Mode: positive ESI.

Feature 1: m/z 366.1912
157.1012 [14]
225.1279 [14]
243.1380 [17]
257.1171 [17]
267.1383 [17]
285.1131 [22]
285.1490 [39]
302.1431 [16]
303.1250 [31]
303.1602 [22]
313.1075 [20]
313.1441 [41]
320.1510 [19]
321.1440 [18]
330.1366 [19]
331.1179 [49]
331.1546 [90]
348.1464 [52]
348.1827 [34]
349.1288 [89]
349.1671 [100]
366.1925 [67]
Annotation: Ion formula C19H28NO6+; adduct and structure open. (p = 1.00). RT 4.7 min.
Peak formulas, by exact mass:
- 157.1012 C12H13+
- 225.1279 C16H17O+
- 243.1380 C16H19O2+
- 257.1171 C16H17O3+
- 267.1383 C18H19O2+ (CH9NO4 lost)
- 285.1131 C17H17O4+ (C2H11NO2 lost)
- 285.1490 C18H21O3+ (CH7NO3 lost)
- 303.1602 C18H23O4+ (CH5NO2 lost)
- 313.1441 C19H21O4+ (2 H2O + NH3 lost)
- 320.1510 C17H22NO5+ (C2H6O lost)
- 331.1546 C19H23O5+ (H2O + NH3 lost)
- 348.1827 C19H26NO5+ (H2O lost)
- 366.1925 C19H28NO6+ precursor

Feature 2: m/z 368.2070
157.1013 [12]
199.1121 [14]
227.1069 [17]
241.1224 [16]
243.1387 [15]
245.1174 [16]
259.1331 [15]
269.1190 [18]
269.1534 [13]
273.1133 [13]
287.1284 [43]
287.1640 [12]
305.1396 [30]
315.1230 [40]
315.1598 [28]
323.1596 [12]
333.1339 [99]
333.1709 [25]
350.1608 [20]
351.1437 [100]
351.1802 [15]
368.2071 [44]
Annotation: Precursor loses H2O + NH3 to 333.1709. Low-mass fragments fit 157.1013 C12H13+. RT 4.3 min.

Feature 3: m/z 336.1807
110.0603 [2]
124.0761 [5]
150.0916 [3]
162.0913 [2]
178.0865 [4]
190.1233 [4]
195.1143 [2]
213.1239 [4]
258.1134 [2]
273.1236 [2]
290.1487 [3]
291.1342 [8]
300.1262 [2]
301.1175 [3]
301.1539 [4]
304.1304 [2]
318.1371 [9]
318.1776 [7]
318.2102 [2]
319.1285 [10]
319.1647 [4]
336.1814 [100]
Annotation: Best ion formula, uncertain: C18H26NO5+. The call may need more than this one scan. RT 3.0 min.

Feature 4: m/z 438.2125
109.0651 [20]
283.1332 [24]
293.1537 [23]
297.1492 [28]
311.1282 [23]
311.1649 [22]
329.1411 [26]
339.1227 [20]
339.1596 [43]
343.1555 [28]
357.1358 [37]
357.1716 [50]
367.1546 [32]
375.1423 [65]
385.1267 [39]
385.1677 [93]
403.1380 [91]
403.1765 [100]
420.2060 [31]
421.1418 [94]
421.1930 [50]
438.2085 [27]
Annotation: Precursor loses H2O + NH3 to 403.1765. Low-mass fragments fit 109.0651 C7H9O+. RT 4.8 min.

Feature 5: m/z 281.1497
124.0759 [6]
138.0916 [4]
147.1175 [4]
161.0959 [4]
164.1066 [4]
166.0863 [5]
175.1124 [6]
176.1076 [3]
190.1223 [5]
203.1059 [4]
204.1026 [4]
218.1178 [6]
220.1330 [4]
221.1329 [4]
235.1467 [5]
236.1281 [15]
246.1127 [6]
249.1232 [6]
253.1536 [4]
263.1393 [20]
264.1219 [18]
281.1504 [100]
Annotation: Best ion formula, uncertain: C14H21N2O4+. (p = 0.89). RT 3.3 min.
Peak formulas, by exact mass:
- 124.0759 C7H10NO+
- 138.0916 C8H12NO+
- 147.1175 C11H15+
- 161.0959 C11H13O+
- 164.1066 C10H14NO+
- 166.0863 C9H12NO2+
- 175.1124 C12H15O+
- 176.1076 C11H14NO+
- 190.1223 C12H16NO+ (C2H5NO3 lost)
- 204.1026 C12H14NO2+ (C2H7NO2 lost)
- 218.1178 C13H16NO2+ (CH5NO2 lost)
- 220.1330 C13H18NO2+ (CH3NO2 lost)
- 236.1281 C13H18NO3+ (CH3NO lost)
- 246.1127 C14H16NO3+ (H2O + NH3 lost)
- 249.1232 C13H17N2O3+ (CH4O lost)
- 263.1393 C14H19N2O3+ (H2O lost)
- 281.1504 C14H21N2O4+ precursor

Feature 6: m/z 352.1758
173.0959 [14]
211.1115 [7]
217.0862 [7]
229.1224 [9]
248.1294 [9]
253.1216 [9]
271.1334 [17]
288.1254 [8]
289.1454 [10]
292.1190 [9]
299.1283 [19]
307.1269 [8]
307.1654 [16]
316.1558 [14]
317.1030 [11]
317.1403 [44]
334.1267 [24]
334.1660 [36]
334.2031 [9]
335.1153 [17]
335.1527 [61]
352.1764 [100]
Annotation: Ion formula C18H26NO6+; adduct and structure open. (p = 1.00). RT 3.9 min.
Peak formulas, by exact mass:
- 173.0959 C12H13O+
- 211.1115 C15H15O+
- 217.0862 C13H13O3+
- 229.1224 C15H17O2+
- 248.1294 C14H18NO3+
- 271.1334 C17H19O3+ (CH7NO3 lost)
- 289.1454 C17H21O4+ (CH5NO2 lost)
- 292.1190 C15H18NO5+ (C3H8O lost)
- 299.1283 C18H19O4+ (2 H2O + NH3 lost)
- 316.1558 C18H22NO4+ (2 H2O lost)
- 317.1403 C18H21O5+ (H2O + NH3 lost)
- 334.1660 C18H24NO5+ (H2O lost)
- 352.1764 C18H26NO6+ precursor

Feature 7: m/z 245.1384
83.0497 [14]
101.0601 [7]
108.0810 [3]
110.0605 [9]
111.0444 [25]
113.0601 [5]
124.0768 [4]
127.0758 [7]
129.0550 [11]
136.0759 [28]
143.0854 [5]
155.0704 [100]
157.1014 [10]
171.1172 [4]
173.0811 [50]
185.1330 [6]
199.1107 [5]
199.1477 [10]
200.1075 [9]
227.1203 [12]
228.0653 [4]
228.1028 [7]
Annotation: Formula candidates: C12H21O5+ 0.42. Low-mass fragments fit 155.0704 C8H11O3+, 136.0759 C8H10NO+, 129.0550 C6H9O3+, 127.0758 C7H11O2+, 113.0601 C6H9O2+, 111.0444 C6H7O2+, 110.0605 C6H8NO+, 101.0601 C5H9O2+, 83.0497 C5H7O+. Often a marker: 136.0759 (tyrosine immonium); isomers are possible. RT 4.5 min.

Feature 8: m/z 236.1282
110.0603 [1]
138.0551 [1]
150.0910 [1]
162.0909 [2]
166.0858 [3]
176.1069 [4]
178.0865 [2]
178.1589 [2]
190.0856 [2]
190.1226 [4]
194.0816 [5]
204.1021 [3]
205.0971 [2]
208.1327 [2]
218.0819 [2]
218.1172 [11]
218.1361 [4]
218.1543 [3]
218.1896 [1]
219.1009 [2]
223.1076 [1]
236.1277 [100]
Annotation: Ion formula C13H18NO3+; adduct and structure open. RT 3.6 min.

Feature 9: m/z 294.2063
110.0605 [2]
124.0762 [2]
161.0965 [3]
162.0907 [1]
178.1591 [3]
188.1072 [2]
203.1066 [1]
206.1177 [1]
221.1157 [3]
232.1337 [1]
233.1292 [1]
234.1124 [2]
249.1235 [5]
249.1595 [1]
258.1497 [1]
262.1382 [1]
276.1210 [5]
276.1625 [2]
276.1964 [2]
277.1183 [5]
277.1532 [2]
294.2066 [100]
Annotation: Ion formula C17H28NO3+; adduct and structure open. This scan alone may not settle the call. RT 2.9 min.

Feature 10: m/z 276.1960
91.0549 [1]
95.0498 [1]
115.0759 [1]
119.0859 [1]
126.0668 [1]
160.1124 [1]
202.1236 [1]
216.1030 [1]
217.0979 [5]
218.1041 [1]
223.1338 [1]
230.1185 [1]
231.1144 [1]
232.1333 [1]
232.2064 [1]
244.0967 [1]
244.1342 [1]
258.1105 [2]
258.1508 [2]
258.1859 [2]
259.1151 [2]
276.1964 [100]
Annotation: Best ion formula, uncertain: C17H26NO2+. RT 4.0 min.

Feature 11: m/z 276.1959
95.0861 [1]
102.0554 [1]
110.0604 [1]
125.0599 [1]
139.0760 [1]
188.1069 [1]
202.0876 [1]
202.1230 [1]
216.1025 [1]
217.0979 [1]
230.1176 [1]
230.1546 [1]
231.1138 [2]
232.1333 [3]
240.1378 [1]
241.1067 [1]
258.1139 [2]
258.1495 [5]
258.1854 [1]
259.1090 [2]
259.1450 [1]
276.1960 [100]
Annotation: Ion C17H26NO2+, likely [M+H]+ of C17H25NO2; structure open. RT 3.3 min.

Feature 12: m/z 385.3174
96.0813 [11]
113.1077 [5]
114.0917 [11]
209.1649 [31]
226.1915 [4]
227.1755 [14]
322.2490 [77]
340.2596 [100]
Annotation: Formula candidates: C20H41N4O3+ 0.69. If right, neutral C20H40N4O3, [M+H]+. If C20H41N4O3+: fragments: 340.2596 C18H34N3O3+, 322.2490 C18H32N3O2+, 227.1755 C12H23N2O2+, 209.1649 C12H21N2O+, 114.0917 C6H12NO+, 113.1077 C6H13N2+, 96.0813 C6H10N+. Precursor loses C2H7N to 340.2596. RT 3.7 min.

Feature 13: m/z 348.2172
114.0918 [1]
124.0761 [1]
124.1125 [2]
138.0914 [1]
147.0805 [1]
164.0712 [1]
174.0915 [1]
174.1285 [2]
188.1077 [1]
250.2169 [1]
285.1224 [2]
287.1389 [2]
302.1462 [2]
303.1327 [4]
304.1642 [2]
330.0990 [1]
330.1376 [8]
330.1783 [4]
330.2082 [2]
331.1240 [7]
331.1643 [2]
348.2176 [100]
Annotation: Best ion formula, uncertain: C20H30NO4+. RT 3.4 min.

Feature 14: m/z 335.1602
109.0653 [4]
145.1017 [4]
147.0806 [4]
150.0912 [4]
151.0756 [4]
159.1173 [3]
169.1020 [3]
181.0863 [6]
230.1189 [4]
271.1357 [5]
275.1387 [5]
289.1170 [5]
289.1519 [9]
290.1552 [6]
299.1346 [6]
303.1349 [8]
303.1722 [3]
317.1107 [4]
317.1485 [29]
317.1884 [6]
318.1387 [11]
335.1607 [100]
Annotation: Best ion formula, uncertain: C17H23N2O5+. RT 3.6 min.

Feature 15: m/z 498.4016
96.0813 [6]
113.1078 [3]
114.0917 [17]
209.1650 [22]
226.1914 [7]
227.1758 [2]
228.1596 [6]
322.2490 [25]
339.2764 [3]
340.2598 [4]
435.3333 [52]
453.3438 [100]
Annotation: Low-mass fragments fit 114.0917 C6H12NO+, 96.0813 C6H10N+. RT 4.4 min.

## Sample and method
Source given for the study: environmental samples
MS platform: Q Exactive
Preparation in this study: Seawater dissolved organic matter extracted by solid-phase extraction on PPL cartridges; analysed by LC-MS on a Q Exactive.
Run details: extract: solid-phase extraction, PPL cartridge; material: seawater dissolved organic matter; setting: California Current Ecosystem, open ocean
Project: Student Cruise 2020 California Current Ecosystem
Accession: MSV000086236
